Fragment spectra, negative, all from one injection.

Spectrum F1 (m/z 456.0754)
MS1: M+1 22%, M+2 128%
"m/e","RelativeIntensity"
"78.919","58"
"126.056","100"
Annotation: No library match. Ranked ion formulas (unconfirmed): C18H23BrN3O6-, score 0.09. It comes off at 0.8 min. Collision energy 30.

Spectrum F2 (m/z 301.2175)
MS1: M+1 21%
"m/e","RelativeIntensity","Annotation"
"59.014","100","C2H3O2-"
"83.051","5","C5H7O-"
"121.101","5","C9H13- (C11H16O2 lost)"
"135.121","9",""
"149.097","4",""
"149.133","5","C11H17- (C9H12O2 lost)"
"161.131","5",""
"175.150","5","C13H19- (C7H10O2 lost)"
"177.087","4",""
"203.176","8",""
"223.168","4",""
"229.194","5","C17H25- (C3H4O2 lost)"
"248.985","3",""
"255.229","21",""
"257.223","12",""
"281.246","5",""
"283.208","6","C20H27O- (H2O lost)"
"301.217","17","precursor"
Annotation: A weak lead: FA 20:5, C20H30O2, [M-H]-. (p = 0.57). It comes off at 0.8 min. Collision energy 30.

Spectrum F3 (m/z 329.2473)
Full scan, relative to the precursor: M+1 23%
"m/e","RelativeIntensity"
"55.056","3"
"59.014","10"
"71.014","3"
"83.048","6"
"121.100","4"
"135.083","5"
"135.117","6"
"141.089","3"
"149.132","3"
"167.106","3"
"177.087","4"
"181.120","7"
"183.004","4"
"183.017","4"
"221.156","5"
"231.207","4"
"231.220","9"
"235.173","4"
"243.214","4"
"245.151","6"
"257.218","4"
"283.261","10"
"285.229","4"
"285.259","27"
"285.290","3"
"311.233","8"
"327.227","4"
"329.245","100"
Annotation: Likely formula C22H34O2 ([M-H]-, ion C22H33O2-). It comes off at 0.8 min. Collision energy 30.

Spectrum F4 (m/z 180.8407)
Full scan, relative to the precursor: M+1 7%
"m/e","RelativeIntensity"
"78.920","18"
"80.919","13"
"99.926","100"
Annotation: Likely inorganic or metal-containing ion. (p = 0.80). It comes off at 0.8 min. Collision energy 30.

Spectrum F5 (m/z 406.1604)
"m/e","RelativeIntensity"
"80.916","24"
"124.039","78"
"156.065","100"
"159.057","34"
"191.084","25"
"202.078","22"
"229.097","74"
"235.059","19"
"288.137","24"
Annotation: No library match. Ranked ion formulas (unconfirmed): C19H24N3O7-, score 0.38. The spectrum may be mixed. It comes off at 0.8 min. Collision energy 30.

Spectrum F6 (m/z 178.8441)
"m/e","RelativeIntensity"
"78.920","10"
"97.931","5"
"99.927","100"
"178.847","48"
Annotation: Likely inorganic or metal-containing ion. (p = 0.80). It comes off at 0.8 min. Collision energy 30.

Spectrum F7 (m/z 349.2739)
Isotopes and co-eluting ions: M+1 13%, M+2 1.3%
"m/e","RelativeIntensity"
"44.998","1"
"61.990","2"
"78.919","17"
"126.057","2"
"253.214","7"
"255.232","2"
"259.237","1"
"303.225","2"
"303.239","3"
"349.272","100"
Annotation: Tentative composition C22H37O3-. A better scan would help confirm this. It comes off at 0.8 min. Collision energy 30.

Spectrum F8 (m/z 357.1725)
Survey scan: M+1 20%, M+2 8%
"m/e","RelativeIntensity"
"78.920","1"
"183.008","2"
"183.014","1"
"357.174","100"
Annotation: Tentative composition C19H22FN4O2-. A better scan would help confirm this. It comes off at 0.8 min. Collision energy 30.

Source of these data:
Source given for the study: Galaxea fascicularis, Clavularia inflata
Instrument: ABI Sciex 6600 TripleTOF
Study design: Two symbiotic corals, the stony coral Galaxea fascicularis and the soft coral Clavularia inflata, were exposed to acute heat stress (33 °C for 72 h) or kept at 27 °C. Whole holobiont metabolomes were compared to identify lineage-specific thermal responses.
Method: HILIC, negative mode
Material: whole coral holobiont
Time: 72 h
Treatment: heat stress (33 °C)
Study: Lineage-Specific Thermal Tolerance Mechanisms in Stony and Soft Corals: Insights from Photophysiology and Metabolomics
